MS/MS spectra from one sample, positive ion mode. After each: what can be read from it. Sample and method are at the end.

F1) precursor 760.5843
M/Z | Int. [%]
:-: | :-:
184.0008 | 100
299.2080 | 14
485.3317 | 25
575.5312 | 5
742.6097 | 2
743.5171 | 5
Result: Tentatively the lipid PC 34:1 (C42H82NO8P, [M+H]+). Estimated probability 0.69. Eluted at 33.8 min.
Peak formulas, by exact mass: m/z 184.0008 C3H7NO6P+

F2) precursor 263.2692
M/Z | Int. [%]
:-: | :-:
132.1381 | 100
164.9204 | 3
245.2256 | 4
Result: Best ion formula, uncertain: C14H35N2O2+. Estimated probability 0.74. Eluted at 34.0 min.
Peak formulas, by exact mass: m/z 132.1381 C7H18NO+

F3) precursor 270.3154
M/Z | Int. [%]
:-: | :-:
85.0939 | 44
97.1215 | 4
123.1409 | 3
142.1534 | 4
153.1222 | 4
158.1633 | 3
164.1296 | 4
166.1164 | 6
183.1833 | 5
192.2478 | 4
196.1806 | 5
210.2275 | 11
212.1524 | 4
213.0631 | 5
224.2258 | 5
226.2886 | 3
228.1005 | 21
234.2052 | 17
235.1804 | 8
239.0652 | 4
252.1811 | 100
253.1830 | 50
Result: Best ion formula, uncertain: C18H40N+. Some main peaks are unassigned, so the spectrum may be mixed. Eluted at 34.0 min.

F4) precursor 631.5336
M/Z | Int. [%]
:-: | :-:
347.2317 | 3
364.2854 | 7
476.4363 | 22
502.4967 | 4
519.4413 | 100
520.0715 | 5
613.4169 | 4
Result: Likely inorganic or metal-containing ion. A better scan would help confirm this. Estimated probability 0.78. Eluted at 34.3 min.

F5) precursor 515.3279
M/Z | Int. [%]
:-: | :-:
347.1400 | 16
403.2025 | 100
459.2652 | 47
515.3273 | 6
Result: Likely formula C31H47O4P ([M+H]+, ion C31H48O4P+). Estimated probability 0.85. Eluted at 34.4 min.
Peak formulas, by exact mass: m/z 515.3273 C31H48O4P+ (precursor); m/z 459.2652 C27H40O4P+ (loss of C4H8); m/z 403.2025 C23H32O4P+; m/z 347.1400 C19H24O4P+

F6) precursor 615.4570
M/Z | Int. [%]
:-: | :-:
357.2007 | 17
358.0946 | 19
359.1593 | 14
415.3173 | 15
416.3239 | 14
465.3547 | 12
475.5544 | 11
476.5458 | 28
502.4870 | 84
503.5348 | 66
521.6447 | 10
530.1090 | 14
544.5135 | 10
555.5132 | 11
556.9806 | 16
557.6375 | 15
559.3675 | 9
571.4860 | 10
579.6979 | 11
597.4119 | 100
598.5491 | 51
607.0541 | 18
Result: Best ion formula, uncertain: C33H63N2O8+. A better scan would help confirm this. Some main peaks are unassigned, so the spectrum may be mixed. Eluted at 34.6 min.

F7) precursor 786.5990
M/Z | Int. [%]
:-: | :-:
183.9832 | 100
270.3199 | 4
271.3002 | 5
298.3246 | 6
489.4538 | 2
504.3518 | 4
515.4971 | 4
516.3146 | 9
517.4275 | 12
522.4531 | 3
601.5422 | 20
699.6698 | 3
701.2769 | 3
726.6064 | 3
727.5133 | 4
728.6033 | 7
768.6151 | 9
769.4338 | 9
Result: Best ion formula, uncertain: C44H85NO8P+. Some main peaks are unassigned, so the spectrum may be mixed. Eluted at 34.7 min.

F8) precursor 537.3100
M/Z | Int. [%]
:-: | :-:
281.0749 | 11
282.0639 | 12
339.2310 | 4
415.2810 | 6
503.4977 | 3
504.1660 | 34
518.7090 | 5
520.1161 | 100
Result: Likely siloxane background ion. A better scan would help confirm this. Estimated probability 0.93. Eluted at 34.8 min.

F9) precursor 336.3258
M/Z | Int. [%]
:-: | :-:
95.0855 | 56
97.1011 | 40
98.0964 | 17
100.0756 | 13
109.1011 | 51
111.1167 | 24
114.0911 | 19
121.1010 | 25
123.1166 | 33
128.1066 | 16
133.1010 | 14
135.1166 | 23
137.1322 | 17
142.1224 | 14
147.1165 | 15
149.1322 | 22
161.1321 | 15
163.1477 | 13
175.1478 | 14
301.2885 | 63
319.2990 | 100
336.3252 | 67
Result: Tentatively the lipid FA 22:2 amide (C22H41NO, [M+H]+). Estimated probability 0.80. Eluted at 34.9 min.
Peak formulas, by exact mass: m/z 336.3252 C22H42NO+ (precursor); m/z 319.2990 C22H39O+ (loss of NH3); m/z 301.2885 C22H37+ (loss of H2O + NH3); m/z 175.1478 C13H19+; m/z 163.1477 C12H19+; m/z 161.1321 C12H17+; m/z 149.1322 C11H17+; m/z 147.1165 C11H15+; m/z 142.1224 C8H16NO+; m/z 137.1322 C10H17+; m/z 135.1166 C10H15+; m/z 133.1010 C10H13+; m/z 128.1066 C7H14NO+; m/z 123.1166 C9H15+; m/z 121.1010 C9H13+; m/z 114.0911 C6H12NO+; m/z 111.1167 C8H15+; m/z 109.1011 C8H13+; m/z 100.0756 C5H10NO+; m/z 98.0964 C6H12N+; m/z 97.1011 C7H13+; m/z 95.0855 C7H11+

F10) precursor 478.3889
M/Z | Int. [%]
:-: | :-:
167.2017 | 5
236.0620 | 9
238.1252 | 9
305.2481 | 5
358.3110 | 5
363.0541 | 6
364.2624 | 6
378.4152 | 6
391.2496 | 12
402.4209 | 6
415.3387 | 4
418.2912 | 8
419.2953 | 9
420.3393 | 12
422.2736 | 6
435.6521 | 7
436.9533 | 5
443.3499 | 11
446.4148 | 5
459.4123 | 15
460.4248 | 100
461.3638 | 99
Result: Best ion formula, uncertain: C29H52NO4+. Eluted at 35.0 min.

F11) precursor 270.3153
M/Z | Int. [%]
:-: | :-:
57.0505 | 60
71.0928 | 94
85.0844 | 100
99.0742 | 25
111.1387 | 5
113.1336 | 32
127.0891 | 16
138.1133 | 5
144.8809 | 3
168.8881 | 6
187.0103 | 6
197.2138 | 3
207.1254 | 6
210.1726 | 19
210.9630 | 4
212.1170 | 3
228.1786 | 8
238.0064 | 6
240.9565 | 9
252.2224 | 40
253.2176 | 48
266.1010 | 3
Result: Best ion formula, uncertain: C18H40N+. Some main peaks are unassigned, so the spectrum may be mixed. Eluted at 35.1 min.

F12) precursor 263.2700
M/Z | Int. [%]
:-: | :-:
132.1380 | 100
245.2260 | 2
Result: Best ion formula, uncertain: C14H35N2O2+. Estimated probability 0.74. Eluted at 35.2 min.
Peak formulas, by exact mass: m/z 132.1380 C7H18NO+

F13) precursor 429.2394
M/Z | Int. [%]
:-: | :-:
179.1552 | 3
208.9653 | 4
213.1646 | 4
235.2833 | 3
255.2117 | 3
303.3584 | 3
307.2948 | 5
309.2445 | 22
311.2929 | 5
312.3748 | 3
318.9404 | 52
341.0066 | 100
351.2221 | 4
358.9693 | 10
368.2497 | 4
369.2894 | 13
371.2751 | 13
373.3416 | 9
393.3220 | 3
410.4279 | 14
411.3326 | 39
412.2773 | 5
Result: Likely siloxane background ion. A better scan would help confirm this. Estimated probability 0.93. Eluted at 35.4 min.

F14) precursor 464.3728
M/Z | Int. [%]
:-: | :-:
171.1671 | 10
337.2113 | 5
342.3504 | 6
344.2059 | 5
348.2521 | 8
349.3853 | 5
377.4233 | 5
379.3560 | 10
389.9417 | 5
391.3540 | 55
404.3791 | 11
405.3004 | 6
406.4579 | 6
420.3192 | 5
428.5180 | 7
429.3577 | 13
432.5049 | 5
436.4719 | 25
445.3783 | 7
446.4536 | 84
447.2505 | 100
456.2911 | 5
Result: Best ion formula, uncertain: C28H50NO4+. A better scan would help confirm this. Some main peaks are unassigned, so the spectrum may be mixed. Eluted at 35.5 min.

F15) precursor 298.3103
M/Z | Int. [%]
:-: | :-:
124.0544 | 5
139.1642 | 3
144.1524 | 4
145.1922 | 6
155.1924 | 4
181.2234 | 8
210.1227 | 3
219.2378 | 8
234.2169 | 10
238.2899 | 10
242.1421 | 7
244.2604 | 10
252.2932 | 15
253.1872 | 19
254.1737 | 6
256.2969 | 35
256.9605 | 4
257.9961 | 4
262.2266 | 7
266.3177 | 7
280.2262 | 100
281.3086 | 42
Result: Best ion formula, uncertain: C19H40NO+. Eluted at 35.5 min.

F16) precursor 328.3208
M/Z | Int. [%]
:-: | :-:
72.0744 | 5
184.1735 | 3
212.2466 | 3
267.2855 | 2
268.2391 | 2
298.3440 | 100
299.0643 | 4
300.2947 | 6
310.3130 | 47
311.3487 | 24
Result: Best ion formula, uncertain: C20H42NO2+. Some main peaks are unassigned, so the spectrum may be mixed. Eluted at 35.6 min.

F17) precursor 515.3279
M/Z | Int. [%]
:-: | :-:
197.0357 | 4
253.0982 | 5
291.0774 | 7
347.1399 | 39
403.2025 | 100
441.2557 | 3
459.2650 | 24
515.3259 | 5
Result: Likely formula C31H47O4P ([M+H]+, ion C31H48O4P+). Estimated probability 0.85. Eluted at 35.6 min.
Peak formulas, by exact mass: m/z 515.3259 C31H48O4P+ (precursor); m/z 459.2650 C27H40O4P+ (loss of C4H8); m/z 403.2025 C23H32O4P+; m/z 347.1399 C19H24O4P+; m/z 291.0774 C15H16O4P+; m/z 253.0982 C13H18O3P+

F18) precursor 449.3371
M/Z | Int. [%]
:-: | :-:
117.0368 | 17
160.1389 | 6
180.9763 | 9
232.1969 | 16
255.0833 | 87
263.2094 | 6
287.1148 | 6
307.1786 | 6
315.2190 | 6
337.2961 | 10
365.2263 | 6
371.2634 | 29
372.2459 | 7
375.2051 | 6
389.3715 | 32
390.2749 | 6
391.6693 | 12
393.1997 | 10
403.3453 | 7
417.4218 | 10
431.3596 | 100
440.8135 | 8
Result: Best ion formula, uncertain: C26H45N2O4+. A better scan would help confirm this. Some main peaks are unassigned, so the spectrum may be mixed. Eluted at 35.8 min.

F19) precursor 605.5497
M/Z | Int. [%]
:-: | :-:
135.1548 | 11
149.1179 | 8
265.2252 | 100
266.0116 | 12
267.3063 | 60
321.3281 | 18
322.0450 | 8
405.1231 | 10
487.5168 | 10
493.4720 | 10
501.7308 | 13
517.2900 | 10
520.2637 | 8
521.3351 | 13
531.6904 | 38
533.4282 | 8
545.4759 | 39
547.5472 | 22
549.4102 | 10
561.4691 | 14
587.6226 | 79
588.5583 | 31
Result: Composition C39H73O4+; not identified further. A better scan would help confirm this. Eluted at 35.9 min.

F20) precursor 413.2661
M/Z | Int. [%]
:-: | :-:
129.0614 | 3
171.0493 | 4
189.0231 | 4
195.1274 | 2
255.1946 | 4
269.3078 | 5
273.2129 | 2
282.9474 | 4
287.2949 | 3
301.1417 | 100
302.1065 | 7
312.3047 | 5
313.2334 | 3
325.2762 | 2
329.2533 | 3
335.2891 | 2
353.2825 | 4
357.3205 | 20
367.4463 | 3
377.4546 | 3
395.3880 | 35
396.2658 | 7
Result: Best ion formula, uncertain: C24H38NaO4+. Estimated probability 0.68. Eluted at 36.0 min.
Peak formulas, by exact mass: m/z 301.1417 C16H22NaO4+; m/z 255.1946 C15H27O3+
Structure candidates for C24H38O4 [M+Na]+, most likely first: Diisooctyl phthalate, CC(C)CCCCCOC(=O)c1ccccc1C(=O)OCCCCCC(C)C (0.07); Dioctyl Phthalate, CCCCCCCCOC(=O)c1ccccc1C(=O)OCCCCCCCC (0.04); other (0.89)

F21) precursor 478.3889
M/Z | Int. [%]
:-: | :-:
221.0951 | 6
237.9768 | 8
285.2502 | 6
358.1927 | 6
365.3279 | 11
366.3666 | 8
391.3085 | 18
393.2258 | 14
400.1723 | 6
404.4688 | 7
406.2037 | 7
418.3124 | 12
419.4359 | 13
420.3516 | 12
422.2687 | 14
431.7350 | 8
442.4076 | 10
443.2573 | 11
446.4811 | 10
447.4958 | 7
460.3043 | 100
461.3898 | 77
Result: Best ion formula, uncertain: C29H52NO4+. Eluted at 36.0 min.

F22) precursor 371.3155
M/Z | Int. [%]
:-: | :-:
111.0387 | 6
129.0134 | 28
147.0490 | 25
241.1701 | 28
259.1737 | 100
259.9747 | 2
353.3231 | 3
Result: Composition C22H43O4+; not identified further. A better scan would help confirm this. Some main peaks are unassigned, so the spectrum may be mixed. Eluted at 36.1 min.

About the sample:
Organism: Homo sapiens
MS platform: LTQ Orbitrap Velos
Material: primary human airway epithelial cells
Method: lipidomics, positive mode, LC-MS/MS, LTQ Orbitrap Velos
Extract: MPLEx chloroform/methanol, lipid phase
Treatment: mock infection
Time: 48 h
Data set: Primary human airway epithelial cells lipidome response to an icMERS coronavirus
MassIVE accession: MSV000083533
